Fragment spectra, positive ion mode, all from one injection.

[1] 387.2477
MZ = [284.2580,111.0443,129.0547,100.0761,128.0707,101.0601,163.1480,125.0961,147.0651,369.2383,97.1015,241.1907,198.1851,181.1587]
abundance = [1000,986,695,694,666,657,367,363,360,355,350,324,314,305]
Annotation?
Neutral losses: H2O to 369.2383, C6H10O4 to 241.1907. Tentative formulas, best first: C19H35N2O6+ (score 0.81, explains 96%). Top candidate: [M+H]+ of C19H34N2O6. Under C19H35N2O6+: fragment formulas: 369.2383 C19H33N2O5+, 284.2580 C17H34NO2+, 241.1907 C13H25N2O2+, 198.1851 C12H24NO+, 181.1587 C12H21O+, 163.1480 C12H19+, 147.0651 C6H11O4+, 129.0547 C6H9O3+, 128.0707 C6H10NO2+, 125.0961 C8H13O+, 111.0443 C6H7O2+, 101.0601 C5H9O2+, 100.0761 C5H10NO+, 97.1015 C7H13+. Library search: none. RT = 4.6 min

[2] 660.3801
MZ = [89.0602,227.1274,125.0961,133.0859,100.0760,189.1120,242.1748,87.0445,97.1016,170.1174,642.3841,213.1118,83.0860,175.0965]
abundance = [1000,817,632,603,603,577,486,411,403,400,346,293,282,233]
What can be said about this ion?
Low-mass fragments fit 125.0961 C8H13O+, 100.0760 C5H10NO+, 97.1016 C7H13+, 89.0602 C4H9O2+, 87.0445 C4H7O2+, 83.0860 C6H11+. Formula: undetermined. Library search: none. RT = 4.7 min

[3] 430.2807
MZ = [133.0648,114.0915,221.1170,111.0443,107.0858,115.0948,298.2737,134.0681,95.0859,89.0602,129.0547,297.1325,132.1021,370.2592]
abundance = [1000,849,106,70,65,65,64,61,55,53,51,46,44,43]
ion = ["C9H9O+","C6H12NO+","C13H17O3+","C6H7O2+","C8H11+","","C18H36NO2+","","C7H11+","C4H9O2+","C6H9O3+","","C6H14NO2+","C20H36NO5+"]
Identity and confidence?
Tentative composition C22H40NO7+. RT = 4.7 min

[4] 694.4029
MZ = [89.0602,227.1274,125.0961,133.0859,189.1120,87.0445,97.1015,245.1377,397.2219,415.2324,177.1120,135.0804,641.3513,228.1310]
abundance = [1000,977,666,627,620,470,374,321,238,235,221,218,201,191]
ion = ["C4H9O2+","C12H19O4+","C8H13O+","","C9H17O4+","C4H7O2+","C7H13+","C12H21O5+","C21H33O7+","C21H35O8+","C8H17O4+","C9H11O+","C33H53O12+",""]
Which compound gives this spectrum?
Likely formula C33H56O14 ([M+NH4]+, ion C33H60NO14+). A better scan would help confirm this. RT = 4.7 min

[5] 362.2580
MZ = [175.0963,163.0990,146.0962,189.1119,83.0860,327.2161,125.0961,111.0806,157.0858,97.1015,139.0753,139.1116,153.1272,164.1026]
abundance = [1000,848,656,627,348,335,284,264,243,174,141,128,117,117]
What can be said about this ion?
Low-mass fragments fit 146.0962 C10H12N+, 125.0961 C8H13O+, 111.0806 C7H11O+, 97.1015 C7H13+, 83.0860 C6H11+. Formula: undetermined. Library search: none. RT = 4.7 min

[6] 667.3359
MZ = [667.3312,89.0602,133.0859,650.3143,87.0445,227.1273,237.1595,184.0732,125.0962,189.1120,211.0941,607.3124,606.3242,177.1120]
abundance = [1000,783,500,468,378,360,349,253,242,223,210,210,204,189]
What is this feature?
Low-mass fragments fit 125.0962 C8H13O+, 89.0602 C4H9O2+, 87.0445 C4H7O2+. Formula: undetermined. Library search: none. RT = 4.8 min

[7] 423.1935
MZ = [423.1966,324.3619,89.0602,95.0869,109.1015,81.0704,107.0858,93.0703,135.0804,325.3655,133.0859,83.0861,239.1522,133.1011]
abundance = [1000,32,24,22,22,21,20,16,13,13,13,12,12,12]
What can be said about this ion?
Low-mass fragments fit 135.0804 C9H11O+, 109.1015 C8H13+, 107.0858 C8H11+, 93.0703 C7H9+, 89.0602 C4H9O2+, 83.0861 C6H11+, 81.0704 C6H9+. Formula: undetermined. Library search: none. RT = 4.8 min

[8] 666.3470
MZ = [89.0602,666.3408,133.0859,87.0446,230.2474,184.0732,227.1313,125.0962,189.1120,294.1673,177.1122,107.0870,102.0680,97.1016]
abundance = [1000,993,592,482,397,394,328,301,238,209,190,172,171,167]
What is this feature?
Low-mass fragments fit 125.0962 C8H13O+, 97.1016 C7H13+, 89.0602 C4H9O2+, 87.0446 C4H7O2+. Tentative formulas, best first: C34H52NO12+ (score 0.37, explains 82%). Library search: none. RT = 4.9 min

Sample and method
Source given for the study: environmental samples
Acquired on: Q Exactive
Preparation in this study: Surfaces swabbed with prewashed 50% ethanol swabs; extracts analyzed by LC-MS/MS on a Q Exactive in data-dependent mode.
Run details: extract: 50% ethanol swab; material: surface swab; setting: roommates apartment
Project: MS Human Habitat Group 4
Tags: Room, floor, furniture, environment
